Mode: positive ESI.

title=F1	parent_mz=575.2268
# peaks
233.0786 <7> [C11H14NaO4+]
261.1118 <48>
262.1152 <8>
337.0638 <4>
337.1066 <93>
338.1086 <17>
365.1379 <100>
366.1399 <27>
367.1403 <5>
END
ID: C31H36NaO9+; most likely C31H36O9 as [M+Na]+. No structure assigned. tR 1.3 min.

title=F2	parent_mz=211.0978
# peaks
77.0381 <6> [C6H5+ phenyl]
95.0484 <12> [C6H7O+]
105.0332 <100> [C7H5O+ benzoyl]
106.0363 <7>
149.0604 <42> [C9H9O2+ loss of C2H6O2]
END
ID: [M+H]+ of C11H14O4, probably 2-(2-Hydroxyethoxy)ethyl benzoate, O=C(OCCOCCO)c1ccccc1. Class: Benzene and substituted derivatives. tR 1.7 min.
Chance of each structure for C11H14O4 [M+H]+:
75% 2-(2-Hydroxyethoxy)ethyl benzoate, O=C(OCCOCCO)c1ccccc1
25% something else

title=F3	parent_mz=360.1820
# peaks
105.0326 <79> [C7H5O+]
163.0761 <100> [C10H11O2+]
164.0794 <13>
END
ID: [M+NH4]+ of C20H22O5; best candidate, uncertain: Di(propylene glycol) dibenzoate, CC(COCC(C)OC(=O)c1ccccc1)OC(=O)c1ccccc1. tR 1.7 min.
Chance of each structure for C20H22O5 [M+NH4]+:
63% Di(propylene glycol) dibenzoate, CC(COCC(C)OC(=O)c1ccccc1)OC(=O)c1ccccc1
14% 2-(2-benzoyloxypropoxy)propyl benzoate, CC(COC(=O)c1ccccc1)OCC(C)OC(=O)c1ccccc1
6% 2-(1-benzoyloxypropan-2-yloxy)propyl benzoate, CC(COC(=O)c1ccccc1)OC(C)COC(=O)c1ccccc1
4% 3-(3-benzoyloxypropoxy)propyl benzoate, O=C(OCCCOCCCOC(=O)c1ccccc1)c1ccccc1
13% something else

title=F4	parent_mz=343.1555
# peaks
105.0327 <100> [C7H5O+]
106.0366 <5>
163.0762 <93> [C10H11O2+]
164.0801 <11>
END
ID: [M+H]+ of C20H22O5; best candidate, uncertain: Di(propylene glycol) dibenzoate, CC(COCC(C)OC(=O)c1ccccc1)OC(=O)c1ccccc1. tR 1.7 min.
Chance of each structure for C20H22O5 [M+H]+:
61% Di(propylene glycol) dibenzoate, CC(COCC(C)OC(=O)c1ccccc1)OC(=O)c1ccccc1
11% 2-(2-benzoyloxypropoxy)propyl benzoate, CC(COC(=O)c1ccccc1)OCC(C)OC(=O)c1ccccc1
10% 3-(3-benzoyloxypropoxy)propyl benzoate, O=C(OCCCOCCCOC(=O)c1ccccc1)c1ccccc1
9% 2-(1-benzoyloxypropan-2-yloxy)propyl benzoate, CC(COC(=O)c1ccccc1)OC(C)COC(=O)c1ccccc1
9% something else

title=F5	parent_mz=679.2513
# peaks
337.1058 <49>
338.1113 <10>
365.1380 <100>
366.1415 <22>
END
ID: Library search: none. Tentative formulas, best first: C29H43O18+, score 0.15. tR 1.7 min.

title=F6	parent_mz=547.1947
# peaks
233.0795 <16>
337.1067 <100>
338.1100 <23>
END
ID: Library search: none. Tentative formulas, best first: C26H31N2O11+, score 0.11. tR 1.8 min.

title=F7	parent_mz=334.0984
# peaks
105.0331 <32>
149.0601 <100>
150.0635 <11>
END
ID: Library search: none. Formula: undetermined. tR 1.8 min.

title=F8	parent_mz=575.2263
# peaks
233.0802 <9>
261.1111 <46>
262.1148 <9>
337.1067 <84>
338.1113 <18>
339.1130 <4>
365.0901 <7> [C17H17O9+]
365.1373 <100>
366.1420 <21>
END
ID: C31H36NaO9+; most likely C31H36O9 as [M+Na]+. No structure assigned. tR 1.8 min.

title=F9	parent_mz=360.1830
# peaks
105.0334 <57> [C7H5O+]
106.0346 <5>
163.0764 <100> [C10H11O2+]
164.0784 <13>
END
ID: [M+NH4]+ of C20H22O5; best candidate, uncertain: Di(propylene glycol) dibenzoate, CC(COCC(C)OC(=O)c1ccccc1)OC(=O)c1ccccc1. tR 2.2 min.
Chance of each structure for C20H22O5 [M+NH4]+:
63% Di(propylene glycol) dibenzoate, CC(COCC(C)OC(=O)c1ccccc1)OC(=O)c1ccccc1
14% 2-(2-benzoyloxypropoxy)propyl benzoate, CC(COC(=O)c1ccccc1)OCC(C)OC(=O)c1ccccc1
6% 2-(1-benzoyloxypropan-2-yloxy)propyl benzoate, CC(COC(=O)c1ccccc1)OC(C)COC(=O)c1ccccc1
4% 3-(3-benzoyloxypropoxy)propyl benzoate, O=C(OCCCOCCCOC(=O)c1ccccc1)c1ccccc1
13% something else

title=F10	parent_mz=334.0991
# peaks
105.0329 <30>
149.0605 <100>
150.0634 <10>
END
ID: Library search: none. Formula: undetermined. tR 2.4 min.

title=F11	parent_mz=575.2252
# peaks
233.0786 <5> [C11H14NaO4+]
261.1114 <41>
262.1136 <8>
337.1061 <99>
338.1107 <31>
365.1381 <100>
366.1406 <22>
END
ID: C31H36NaO9+; most likely C31H36O9 as [M+Na]+. No structure assigned. tR 2.5 min.

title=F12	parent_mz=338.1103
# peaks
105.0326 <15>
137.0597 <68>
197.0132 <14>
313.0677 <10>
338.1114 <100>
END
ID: Tentatively Diethylene glycol dibenzoate, O=C(OCCOCCOC(=O)c1ccccc1)c1ccccc1 or a related isomer (C18H18O5, [M+Na]+). What was isolated is the M+1 isotope of that ion. tR 2.6 min.

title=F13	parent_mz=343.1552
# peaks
105.0327 <100> [C7H5O+]
106.0365 <6>
163.0764 <96> [C10H11O2+]
164.0796 <13>
END
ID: [M+H]+ of C20H22O5; best candidate, uncertain: Di(propylene glycol) dibenzoate, CC(COCC(C)OC(=O)c1ccccc1)OC(=O)c1ccccc1. tR 2.7 min.
Chance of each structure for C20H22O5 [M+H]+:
61% Di(propylene glycol) dibenzoate, CC(COCC(C)OC(=O)c1ccccc1)OC(=O)c1ccccc1
11% 2-(2-benzoyloxypropoxy)propyl benzoate, CC(COC(=O)c1ccccc1)OCC(C)OC(=O)c1ccccc1
10% 3-(3-benzoyloxypropoxy)propyl benzoate, O=C(OCCCOCCCOC(=O)c1ccccc1)c1ccccc1
9% 2-(1-benzoyloxypropan-2-yloxy)propyl benzoate, CC(COC(=O)c1ccccc1)OC(C)COC(=O)c1ccccc1
9% something else

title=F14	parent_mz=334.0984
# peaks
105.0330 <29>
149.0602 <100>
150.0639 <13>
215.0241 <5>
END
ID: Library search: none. Formula: undetermined. tR 2.8 min.

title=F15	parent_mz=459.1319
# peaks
182.0504 <94> [C6H8N5S+]
183.0537 <8>
208.0297 <100>
209.0330 <10>
210.0261 <4>
327.0894 <41>
328.0931 <8>
END
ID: [M+H]+ of C16H22N6O8S, probably CSc1nc(NC(=O)NC(C(=O)O)C(C)O)c2ncn(C3OC(CO)C(O)C3O)c2n1. tR 2.8 min.
Chance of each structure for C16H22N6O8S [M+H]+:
74% CSc1nc(NC(=O)NC(C(=O)O)C(C)O)c2ncn(C3OC(CO)C(O)C3O)c2n1
26% something else

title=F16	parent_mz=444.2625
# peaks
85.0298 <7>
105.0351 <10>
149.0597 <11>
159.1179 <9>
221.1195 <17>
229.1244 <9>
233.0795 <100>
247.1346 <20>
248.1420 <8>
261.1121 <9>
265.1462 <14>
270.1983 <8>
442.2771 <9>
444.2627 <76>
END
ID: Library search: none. Formula: undetermined. By mass alone: 159.1179 C12H15+, 85.0298 C4H5O2+. tR 2.9 min.

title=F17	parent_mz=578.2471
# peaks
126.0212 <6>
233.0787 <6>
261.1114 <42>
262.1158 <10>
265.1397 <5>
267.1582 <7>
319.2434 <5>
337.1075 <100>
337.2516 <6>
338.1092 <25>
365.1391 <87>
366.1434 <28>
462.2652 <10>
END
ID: Ion formula probably C26H44NO9S2+. A better scan would help confirm this. tR 3.0 min.

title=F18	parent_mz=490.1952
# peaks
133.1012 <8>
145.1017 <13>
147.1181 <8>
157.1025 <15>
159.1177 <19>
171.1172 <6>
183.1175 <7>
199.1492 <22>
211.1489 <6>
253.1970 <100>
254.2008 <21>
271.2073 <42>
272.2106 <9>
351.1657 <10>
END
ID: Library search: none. Formula: undetermined. By mass alone: 171.1172 C13H15+, 159.1177 C12H15+, 157.1025 C12H13+, 147.1181 C11H15+, 145.1017 C11H13+. tR 3.0 min.

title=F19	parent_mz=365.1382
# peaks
105.0338 <6> [C7H5O+]
147.1175 <8> [C11H15+]
175.1115 <5> [C12H15O+]
215.0242 <12>
243.1003 <7>
251.1766 <8>
287.2025 <5>
365.1399 <100> [C20H22NaO5+ precursor]
END
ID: Ion formula probably C20H22NaO5+. A better scan would help confirm this. tR 3.1 min.

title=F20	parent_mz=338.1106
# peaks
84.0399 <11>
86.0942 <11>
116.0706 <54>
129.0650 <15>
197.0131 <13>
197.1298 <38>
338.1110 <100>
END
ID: Ion formula probably C18H18NaO5+. What was isolated is the M+1 isotope of that ion. tR 3.1 min.

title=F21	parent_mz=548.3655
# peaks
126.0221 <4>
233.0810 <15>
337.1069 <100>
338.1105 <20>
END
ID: Ion formula C24H54NO12+; adduct and structure open. A better scan would help confirm this. Much of the strong signal is not assigned to this ion. tR 3.2 min.

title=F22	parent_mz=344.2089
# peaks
85.0284 <11> [C4H5O2+]
95.0846 <11> [C7H11+]
105.0332 <88> [C7H5O+]
106.0371 <7>
119.0853 <8> [C9H11+]
137.0954 <9> [C9H13O+]
144.1017 <7> [C7H14NO2+]
147.0813 <12> [C10H11O+]
163.0760 <100> [C10H11O2+]
164.0800 <11>
165.0927 <10> [C10H13O2+]
181.0497 <11> [C9H9O4+]
239.1310 <12>
344.2124 <11>
END
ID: Tentatively the lipid CAR 10:2;O2 (C17H29NO6, [M+H]+). tR 3.3 min.

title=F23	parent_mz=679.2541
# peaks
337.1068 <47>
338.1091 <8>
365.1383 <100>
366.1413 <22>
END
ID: Ion formula probably C38H40NaO10+. This ion alone may not settle the call. tR 3.3 min.

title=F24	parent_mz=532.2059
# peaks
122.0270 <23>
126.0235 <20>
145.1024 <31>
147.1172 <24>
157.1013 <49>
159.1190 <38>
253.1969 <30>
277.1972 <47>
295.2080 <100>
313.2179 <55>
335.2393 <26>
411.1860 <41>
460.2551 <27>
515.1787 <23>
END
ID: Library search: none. Formula: undetermined. Losses from the precursor: NH3 to 515.1787. By mass alone: 157.1013 C12H13+, 147.1172 C11H15+, 145.1024 C11H13+. tR 3.3 min.

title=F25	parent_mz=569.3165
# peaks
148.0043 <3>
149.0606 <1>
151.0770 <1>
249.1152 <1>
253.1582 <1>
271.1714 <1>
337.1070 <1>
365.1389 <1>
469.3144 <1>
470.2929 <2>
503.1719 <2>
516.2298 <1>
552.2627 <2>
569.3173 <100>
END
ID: Ion formula C24H50NaO13+; adduct and structure open. This ion alone may not settle the call. tR 3.3 min.

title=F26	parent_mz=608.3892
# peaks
89.0593 <59> [C4H9O2+]
133.0862 <100> [C6H13O3+]
134.0912 <12>
177.1139 <47> [C8H17O4+]
267.1598 <50> [C15H23O4+]
268.1630 <13>
337.1034 <11>
365.1404 <9>
450.2145 <14>
559.3423 <22>
575.2234 <19>
591.3666 <16>
605.3473 <44>
606.3481 <23>
END
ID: [M+NH4]+ of C26H54O14; best candidate, uncertain: HO-PEG13-OH, OCCOCCOCCOCCOCCOCCOCCOCCOCCOCCOCCOCCOCCO. tR 3.4 min.
Chance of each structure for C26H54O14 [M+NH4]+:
67% HO-PEG13-OH, OCCOCCOCCOCCOCCOCCOCCOCCOCCOCCOCCOCCOCCO
33% something else

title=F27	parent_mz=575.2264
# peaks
233.0788 <9> [C11H14NaO4+]
261.1117 <38>
262.1154 <8>
337.1072 <98>
338.1103 <14>
365.1380 <100>
366.1389 <23>
END
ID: C31H36NaO9+; most likely C31H36O9 as [M+Na]+. No structure assigned. tR 3.4 min.

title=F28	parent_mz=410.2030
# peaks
80.0490 <33> [C5H6N+]
94.0643 <30> [C6H8N+]
133.1010 <35> [C10H13+]
145.1008 <22> [C11H13+]
147.1172 <32> [C11H15+]
157.1029 <64> [C12H13+]
159.1183 <56> [C12H15+]
171.1177 <20> [C13H15+]
213.1656 <22> [C16H21+]
253.1968 <88>
312.2347 <100> [C21H30NO+ loss of H2O4S]
313.2400 <20>
330.2451 <35> [C21H32NO2+ loss of SO3]
410.2024 <65> [C21H32NO5S+ precursor]
END
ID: Ion formula probably C21H32NO5S+. This ion alone may not settle the call. tR 3.5 min.

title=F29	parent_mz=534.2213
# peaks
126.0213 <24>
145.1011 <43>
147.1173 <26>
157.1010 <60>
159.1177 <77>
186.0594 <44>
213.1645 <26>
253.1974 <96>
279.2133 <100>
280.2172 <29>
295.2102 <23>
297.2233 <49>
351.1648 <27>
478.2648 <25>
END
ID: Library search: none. Formula: undetermined. By mass alone: 159.1177 C12H15+, 147.1173 C11H15+. tR 3.5 min.

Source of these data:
Sample origin: Homo sapiens
Mass spectrometer: maXis
Preparation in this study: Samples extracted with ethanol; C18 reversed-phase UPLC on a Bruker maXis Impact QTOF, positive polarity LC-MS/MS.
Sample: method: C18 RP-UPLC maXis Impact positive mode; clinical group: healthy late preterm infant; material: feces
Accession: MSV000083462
